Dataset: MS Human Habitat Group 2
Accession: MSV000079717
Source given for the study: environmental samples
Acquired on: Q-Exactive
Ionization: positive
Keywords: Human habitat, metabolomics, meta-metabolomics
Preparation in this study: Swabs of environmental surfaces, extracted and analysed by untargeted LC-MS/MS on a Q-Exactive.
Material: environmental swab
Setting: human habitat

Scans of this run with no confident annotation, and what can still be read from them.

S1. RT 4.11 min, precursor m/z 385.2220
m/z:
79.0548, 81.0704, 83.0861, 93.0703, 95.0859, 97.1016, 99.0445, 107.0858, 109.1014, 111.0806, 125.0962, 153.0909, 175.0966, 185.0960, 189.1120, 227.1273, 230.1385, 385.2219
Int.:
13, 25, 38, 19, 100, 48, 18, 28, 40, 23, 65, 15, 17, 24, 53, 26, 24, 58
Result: Best ion formula, uncertain: C20H33O7+. This ion alone may not settle the call. Estimated probability 0.56.
Fragment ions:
  79.0548: C6H7+
  81.0704: C6H9+
  83.0861: C6H11+
  93.0703: C7H9+
  95.0859: C7H11+
  97.1016: C7H13+
  99.0445: C5H7O2+
  107.0858: C8H11+
  109.1014: C8H13+
  111.0806: C7H11O+
  153.0909: C9H13O2+
  175.0966: C8H15O4+
  185.0960: C13H13O+
  189.1120: C9H17O4+ (C11H16O3 lost)
  227.1273: C12H19O4+ (C8H14O3 lost)
  385.2219: precursor

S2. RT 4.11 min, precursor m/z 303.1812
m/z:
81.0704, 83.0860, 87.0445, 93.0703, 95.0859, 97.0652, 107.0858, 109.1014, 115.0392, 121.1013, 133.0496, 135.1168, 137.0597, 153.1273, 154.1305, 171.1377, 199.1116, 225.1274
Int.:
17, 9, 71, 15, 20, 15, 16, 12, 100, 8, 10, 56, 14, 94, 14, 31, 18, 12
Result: Likely formula C15H26O6 ([M+H]+, ion C15H27O6+). Estimated probability 0.79.
Fragment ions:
  81.0704: C6H9+
  83.0860: C6H11+
  87.0445: C4H7O2+
  93.0703: C7H9+
  95.0859: C7H11+
  97.0652: C6H9O+
  107.0858: C8H11+ (C7H16O6 lost)
  109.1014: C8H13+ (C7H14O6 lost)
  115.0392: C5H7O3+ (C10H20O3 lost)
  121.1013: C9H13+ (C6H14O6 lost)
  133.0496: C5H9O4+ (C10H18O2 lost)
  135.1168: C10H15+ (C5H12O6 lost)
  137.0597: C8H9O2+ (C7H18O4 lost)
  153.1273: C10H17O+ (C5H10O5 lost)
  171.1377: C10H19O2+ (C5H8O4 lost)
  199.1116: C14H15O+ (CH12O5 lost)

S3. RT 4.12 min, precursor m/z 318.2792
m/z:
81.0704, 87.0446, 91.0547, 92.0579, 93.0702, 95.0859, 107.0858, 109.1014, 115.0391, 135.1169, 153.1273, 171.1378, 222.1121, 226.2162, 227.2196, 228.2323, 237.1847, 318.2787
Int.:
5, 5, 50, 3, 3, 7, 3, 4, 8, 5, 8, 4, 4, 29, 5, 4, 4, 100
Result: Likely formula C21H36NO ([M]+, ion C21H36NO+). A better scan would help confirm this. Estimated probability 0.78.
Fragment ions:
  81.0704: C6H9+
  91.0547: C7H7+
  93.0702: C7H9+
  95.0859: C7H11+
  107.0858: C8H11+
  109.1014: C8H13+
  135.1169: C10H15+ (C11H21NO lost)
  153.1273: C10H17O+ (C11H19N lost)
  226.2162: C14H28NO+ (C7H8 lost)
  228.2323: C14H30NO+ (C7H6 lost)
  318.2787: precursor

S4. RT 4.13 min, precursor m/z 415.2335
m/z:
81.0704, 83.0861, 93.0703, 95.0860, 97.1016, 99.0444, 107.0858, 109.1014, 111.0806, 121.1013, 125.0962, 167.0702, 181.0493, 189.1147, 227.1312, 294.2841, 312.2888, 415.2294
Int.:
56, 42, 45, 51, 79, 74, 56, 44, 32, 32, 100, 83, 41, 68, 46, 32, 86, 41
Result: Best ion formula, uncertain: C21H35O8+. Estimated probability 0.59.
Fragment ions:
  81.0704: C6H9+
  83.0861: C6H11+
  93.0703: C7H9+
  95.0860: C7H11+
  97.1016: C7H13+
  99.0444: C5H7O2+
  107.0858: C8H11+
  109.1014: C8H13+
  111.0806: C7H11O+
  121.1013: C9H13+
  167.0702: C9H11O3+
  181.0493: C9H9O4+
  415.2294: precursor

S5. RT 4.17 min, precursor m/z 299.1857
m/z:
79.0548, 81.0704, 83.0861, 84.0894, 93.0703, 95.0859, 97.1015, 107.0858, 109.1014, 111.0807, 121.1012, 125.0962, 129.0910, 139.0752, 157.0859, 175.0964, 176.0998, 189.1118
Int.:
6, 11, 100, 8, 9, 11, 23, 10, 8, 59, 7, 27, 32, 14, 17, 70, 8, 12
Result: Best ion formula, uncertain: C16H27O5+. Estimated probability 0.81.
Fragment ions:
  79.0548: C6H7+
  81.0704: C6H9+
  83.0861: C6H11+
  93.0703: C7H9+
  95.0859: C7H11+
  97.1015: C7H13+
  107.0858: C8H11+ (C8H16O5 lost)
  109.1014: C8H13+ (C8H14O5 lost)
  111.0807: C7H11O+ (C9H16O4 lost)
  121.1012: C9H13+ (C7H14O5 lost)
  129.0910: C7H13O2+ (C9H14O3 lost)
  139.0752: C8H11O2+ (C8H16O3 lost)
  157.0859: C8H13O3+ (C8H14O2 lost)
  175.0964: C8H15O4+ (C8H12O lost)
  189.1118: C9H17O4+ (C7H10O lost)

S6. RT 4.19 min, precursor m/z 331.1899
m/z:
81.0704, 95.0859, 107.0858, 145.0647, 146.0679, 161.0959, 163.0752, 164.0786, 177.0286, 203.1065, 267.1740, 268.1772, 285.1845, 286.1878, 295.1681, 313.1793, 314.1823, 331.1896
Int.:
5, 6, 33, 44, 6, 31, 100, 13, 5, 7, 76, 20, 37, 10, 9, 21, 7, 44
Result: [M+H]+ of C20H26O4; best candidate, uncertain: 15-Hydroxy-7-oxodehydroabietic acid, CC(C)(O)c1ccc2c(c1)C(=O)CC1C(C)(C(=O)O)CCCC21C. Estimated probability 0.52.
Candidates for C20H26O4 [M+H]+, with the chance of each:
  0.52 15-Hydroxy-7-oxodehydroabietic acid, CC(C)(O)c1ccc2c(c1)C(=O)CC1C(C)(C(=O)O)CCCC21C
  0.14 C=C1C(=O)C23CCC4C(C)(C(=O)O)CCCC4(C)C2=CCC1(O)C3
  0.04 CCc1c(C(=O)O)ccc2c1CCC1C(C)(C(=O)O)CCCC21C
  0.30 other
Fragment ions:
  81.0704: C6H9+
  95.0859: C7H11+
  107.0858: C8H11+
  145.0647: C10H9O+ (C10H18O3 lost)
  161.0959: C11H13O+ (C9H14O3 lost)
  163.0752: C10H11O2+ (C10H16O2 lost)
  203.1065: C13H15O2+ (C7H12O2 lost)
  267.1740: C19H23O+ (CH2O2 + H2O lost)
  285.1845: C19H25O2+ (CH2O2 lost)
  295.1681: C20H23O2+ (2 H2O lost)
  313.1793: C20H25O3+ (H2O lost)
  331.1896: precursor

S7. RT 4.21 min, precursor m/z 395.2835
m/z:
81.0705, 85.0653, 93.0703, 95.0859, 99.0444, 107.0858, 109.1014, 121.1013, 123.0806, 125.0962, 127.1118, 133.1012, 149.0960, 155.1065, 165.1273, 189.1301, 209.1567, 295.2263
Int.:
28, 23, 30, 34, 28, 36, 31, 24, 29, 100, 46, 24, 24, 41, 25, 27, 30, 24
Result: Fragments with one fitting formula: 133.1012 C10H13+, 121.1013 C9H13+, 109.1014 C8H13+, 107.0858 C8H11+, 99.0444 C5H7O2+, 95.0859 C7H11+, 93.0703 C7H9+, 85.0653 C5H9O+, 81.0705 C6H9+.

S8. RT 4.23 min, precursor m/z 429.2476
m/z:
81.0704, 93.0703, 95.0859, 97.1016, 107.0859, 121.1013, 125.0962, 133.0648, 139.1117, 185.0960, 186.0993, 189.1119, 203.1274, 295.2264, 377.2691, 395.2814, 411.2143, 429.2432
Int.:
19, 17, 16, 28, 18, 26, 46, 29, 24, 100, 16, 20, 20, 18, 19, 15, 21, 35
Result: Ion formula C22H37O8+; adduct and structure open. A better scan would help confirm this. Estimated probability 0.96.
Fragment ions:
  81.0704: C6H9+
  93.0703: C7H9+
  95.0859: C7H11+
  97.1016: C7H13+
  107.0859: C8H11+
  121.1013: C9H13+
  133.0648: C9H9O+
  139.1117: C9H15O+
  185.0960: C13H13O+
  189.1119: C9H17O4+
  203.1274: C10H19O4+
  295.2264: C18H31O3+ (C4H6O5 lost)

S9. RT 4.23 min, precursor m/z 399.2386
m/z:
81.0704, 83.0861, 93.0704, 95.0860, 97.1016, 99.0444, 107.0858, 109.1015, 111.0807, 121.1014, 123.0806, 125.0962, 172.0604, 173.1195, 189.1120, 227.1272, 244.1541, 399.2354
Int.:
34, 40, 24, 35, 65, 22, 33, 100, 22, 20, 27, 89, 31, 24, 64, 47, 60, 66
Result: Tentative formulas, best first: C22H31N4O3+ (89% of fragment height). Fragments with one fitting formula: 121.1014 C9H13+, 111.0807 C7H11O+, 109.1015 C8H13+, 107.0858 C8H11+, 99.0444 C5H7O2+, 97.1016 C7H13+, 95.0860 C7H11+, 93.0704 C7H9+, 83.0861 C6H11+, 81.0704 C6H9+.

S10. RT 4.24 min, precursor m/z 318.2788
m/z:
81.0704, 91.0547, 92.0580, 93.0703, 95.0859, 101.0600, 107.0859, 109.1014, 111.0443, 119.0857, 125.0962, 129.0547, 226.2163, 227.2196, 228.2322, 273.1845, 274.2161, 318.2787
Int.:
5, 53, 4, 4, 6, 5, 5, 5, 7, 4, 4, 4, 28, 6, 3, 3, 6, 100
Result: Likely formula C21H36NO ([M]+, ion C21H36NO+). Estimated probability 0.83.
Candidates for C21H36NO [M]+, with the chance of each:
  0.21 CC(=O)CCCCCCCCCC[N+](C)(C)Cc1ccccc1 (in silico)
  0.79 other
Fragment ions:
  81.0704: C6H9+
  91.0547: C7H7+
  93.0703: C7H9+
  95.0859: C7H11+
  107.0859: C8H11+
  109.1014: C8H13+
  119.0857: C9H11+ (C12H25NO lost)
  226.2163: C14H28NO+ (C7H8 lost)
  228.2322: C14H30NO+ (C7H6 lost)
  274.2161: C18H28NO+ (C3H8 lost)
  318.2787: precursor

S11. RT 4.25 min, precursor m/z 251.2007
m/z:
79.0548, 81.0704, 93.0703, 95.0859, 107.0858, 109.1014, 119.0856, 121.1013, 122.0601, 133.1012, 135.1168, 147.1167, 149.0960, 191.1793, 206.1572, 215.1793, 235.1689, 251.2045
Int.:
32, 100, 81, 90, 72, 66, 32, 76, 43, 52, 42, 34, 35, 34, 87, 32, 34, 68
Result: Mass differences fit 2 H2O to 215.1793, C2H4O2 to 191.1793. Fragments with one fitting formula: 147.1167 C11H15+, 135.1168 C10H15+, 133.1012 C10H13+, 121.1013 C9H13+, 119.0856 C9H11+, 109.1014 C8H13+, 107.0858 C8H11+, 95.0859 C7H11+, 93.0703 C7H9+, 81.0704 C6H9+, 79.0548 C6H7+.

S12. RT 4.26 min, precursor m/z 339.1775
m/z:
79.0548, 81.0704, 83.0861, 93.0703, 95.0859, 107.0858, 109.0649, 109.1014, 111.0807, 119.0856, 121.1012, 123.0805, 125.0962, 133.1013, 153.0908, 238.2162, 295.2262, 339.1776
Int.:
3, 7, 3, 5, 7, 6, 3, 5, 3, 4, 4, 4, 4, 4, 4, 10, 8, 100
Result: Best ion formula, uncertain: C16H28NaO6+. This ion alone may not settle the call. Estimated probability 0.70.
Fragment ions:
  79.0548: C6H7+
  81.0704: C6H9+
  83.0861: C6H11+
  93.0703: C7H9+
  95.0859: C7H11+
  107.0858: C8H11+
  109.0649: C7H9O+
  109.1014: C8H13+
  111.0807: C7H11O+
  119.0856: C9H11+
  121.1012: C9H13+
  133.1013: C10H13+
  153.0908: C9H13O2+ (C7H15NaO4 lost)
  339.1776: precursor

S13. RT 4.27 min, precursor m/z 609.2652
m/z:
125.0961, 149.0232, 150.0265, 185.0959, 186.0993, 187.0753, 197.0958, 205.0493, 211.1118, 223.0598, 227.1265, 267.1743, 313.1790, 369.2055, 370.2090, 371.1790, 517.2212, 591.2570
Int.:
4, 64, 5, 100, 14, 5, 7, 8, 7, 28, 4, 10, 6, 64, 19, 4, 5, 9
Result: Tentative formulas, best first: C29H41N2O12+ (95% of fragment height).

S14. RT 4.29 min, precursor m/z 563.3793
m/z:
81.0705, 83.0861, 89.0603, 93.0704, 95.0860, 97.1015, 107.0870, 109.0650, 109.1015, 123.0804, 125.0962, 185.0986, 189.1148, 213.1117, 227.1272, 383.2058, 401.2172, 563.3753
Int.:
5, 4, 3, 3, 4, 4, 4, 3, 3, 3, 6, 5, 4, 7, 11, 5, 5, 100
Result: Fragments with one fitting formula: 109.1015 C8H13+, 109.0650 C7H9O+, 97.1015 C7H13+, 95.0860 C7H11+, 93.0704 C7H9+, 89.0603 C4H9O2+, 83.0861 C6H11+, 81.0705 C6H9+. Possible markers: 89.0603 (polyethylene glycol unit).

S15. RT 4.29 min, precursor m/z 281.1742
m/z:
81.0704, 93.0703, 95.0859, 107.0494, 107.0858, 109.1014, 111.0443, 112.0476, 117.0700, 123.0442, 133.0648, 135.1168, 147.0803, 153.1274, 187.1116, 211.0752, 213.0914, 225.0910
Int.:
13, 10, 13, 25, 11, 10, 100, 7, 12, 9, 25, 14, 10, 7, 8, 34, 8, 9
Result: Likely formula C16H24O4 ([M+H]+, ion C16H25O4+). Estimated probability 0.74.
Candidates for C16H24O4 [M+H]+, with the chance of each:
  0.14 CC1CCCC=CC2CC(O)CC2C(O)C=CC(=O)O1
  0.04 10-(4-hydroxyphenoxy)decanoic acid, O=C(O)CCCCCCCCCOc1ccc(O)cc1
  0.82 other
Fragment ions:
  81.0704: C6H9+
  93.0703: C7H9+ (C9H16O4 lost)
  95.0859: C7H11+ (C9H14O4 lost)
  107.0494: C7H7O+ (C9H18O3 lost)
  107.0858: C8H11+ (C8H14O4 lost)
  109.1014: C8H13+ (C8H12O4 lost)
  111.0443: C6H7O2+ (C10H18O2 lost)
  117.0700: C9H9+ (C7H16O4 lost)
  123.0442: C7H7O2+ (C9H18O2 lost)
  133.0648: C9H9O+ (C7H16O3 lost)
  135.1168: C10H15+ (C6H10O4 lost)
  147.0803: C10H11O+ (C6H14O3 lost)
  153.1274: C10H17O+ (C6H8O3 lost)
  187.1116: C13H15O+ (C3H10O3 lost)
